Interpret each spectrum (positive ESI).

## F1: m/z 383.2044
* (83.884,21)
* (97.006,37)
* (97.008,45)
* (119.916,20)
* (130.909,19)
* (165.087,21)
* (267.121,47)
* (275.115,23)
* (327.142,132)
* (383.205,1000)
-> Mass differences fit C4H8 to 327.142. [M+Na]+ of C18H32O7; best candidate, uncertain: Tributyl citrate, CCCCOC(=O)CC(O)(CC(=O)OCCCC)C(=O)OCCCC. Likely class: Carboxylic acids and derivatives. A better scan would help confirm this. Observed at 985 s. Energy setting: 27.5.
Ranked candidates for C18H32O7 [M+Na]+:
Tributyl citrate, CCCCOC(=O)CC(O)(CC(=O)OCCCC)C(=O)OCCCC (63%)
tris(2-methylpropyl) 2-hydroxypropane-1,2,3-tricarboxylate, CC(C)COC(=O)CC(O)(CC(=O)OCC(C)C)C(=O)OCC(C)C (13%)
dibutyl 2-(1-butylperoxyethenyl)-2-hydroxybutanedioate, C=C(OOCCCC)C(O)(CC(=O)OCCCC)C(=O)OCCCC (4%)
other (20%)

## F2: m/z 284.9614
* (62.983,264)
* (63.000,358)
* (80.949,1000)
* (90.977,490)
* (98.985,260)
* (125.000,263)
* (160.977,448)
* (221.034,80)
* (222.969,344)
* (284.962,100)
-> [M+H]+ of C6H12Cl3O4P: Tris(2-chloroethyl) phosphate, O=P(OCCCl)(OCCCl)OCCCl. The spectrum may be mixed. Observed at 985 s. Energy setting: 27.5.

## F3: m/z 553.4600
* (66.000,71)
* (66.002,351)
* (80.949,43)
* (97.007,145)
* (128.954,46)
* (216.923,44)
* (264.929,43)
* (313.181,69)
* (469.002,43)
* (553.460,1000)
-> Composition C35H62NaO3+; not identified further. This ion alone may not settle the call. Observed at 985 s. Energy setting: 27.5.

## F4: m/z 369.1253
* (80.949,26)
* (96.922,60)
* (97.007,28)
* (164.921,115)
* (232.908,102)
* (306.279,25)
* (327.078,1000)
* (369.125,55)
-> Mass differences fit C3H6 to 327.078. Likely formula C21H21O4P ([M+H]+, ion C21H22O4P+). A better scan would help confirm this. Observed at 985 s. Energy setting: 27.5.
Ranked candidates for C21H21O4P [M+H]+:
2-Isopropylphenyl diphenyl phosphate, CC(C)c1ccccc1OP(=O)(Oc1ccccc1)Oc1ccccc1 (22%)
diphenyl (4-propan-2-ylphenyl) phosphate, CC(C)c1ccc(OP(=O)(Oc2ccccc2)Oc2ccccc2)cc1 (6%)
other (72%)

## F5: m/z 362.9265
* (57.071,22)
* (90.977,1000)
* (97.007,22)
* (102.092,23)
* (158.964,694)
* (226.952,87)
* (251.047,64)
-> Probably not a sample metabolite as such: salt cluster ion, C5H5O10Na6+. Observed at 987 s. Energy setting: 27.5.

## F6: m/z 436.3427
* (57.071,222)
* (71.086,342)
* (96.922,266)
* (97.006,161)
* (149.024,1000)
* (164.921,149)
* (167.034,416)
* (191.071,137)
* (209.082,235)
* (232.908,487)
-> [M+NH4]+ of C26H42O4; a weak lead is Diisononyl phthalate, CC(C)CCCCCCOC(=O)c1ccccc1C(=O)OCCCCCCC(C)C or something close to it. Observed at 987 s. Energy setting: 27.5.
Ranked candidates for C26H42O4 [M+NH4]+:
Diisononyl phthalate, CC(C)CCCCCCOC(=O)c1ccccc1C(=O)OCCCCCCC(C)C (26%)
3-O-pentadecyl 1-O-propyl benzene-1,3-dicarboxylate, CCCCCCCCCCCCCCCOC(=O)c1cccc(C(=O)OCCC)c1 (3%)
Dinonyl phthalate, CCCCCCCCCOC(=O)c1ccccc1C(=O)OCCCCCCCCC (3%)
Octyl decyl phthalate, CCCCCCCCCCOC(=O)c1ccccc1C(=O)OCCCCCCCC (3%)
other (65%)

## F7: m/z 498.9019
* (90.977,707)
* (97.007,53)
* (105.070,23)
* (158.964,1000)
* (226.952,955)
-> Probably not a sample metabolite as such: salt cluster ion, C7H3O10F6Na6+. Observed at 987 s. Energy setting: 27.5.

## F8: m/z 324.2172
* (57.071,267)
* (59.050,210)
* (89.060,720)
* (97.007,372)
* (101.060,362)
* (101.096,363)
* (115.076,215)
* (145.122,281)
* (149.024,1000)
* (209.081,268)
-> [M+NH4]+ of C18H26O4; a weak lead is Dipentyl phthalate, CCCCCOC(=O)c1ccccc1C(=O)OCCCCC or something close to it. Observed at 987 s. Energy setting: 27.5.

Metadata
Instrument: Thermo Q Exactive Orbitrap
Method: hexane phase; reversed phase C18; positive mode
Run type: blank
Data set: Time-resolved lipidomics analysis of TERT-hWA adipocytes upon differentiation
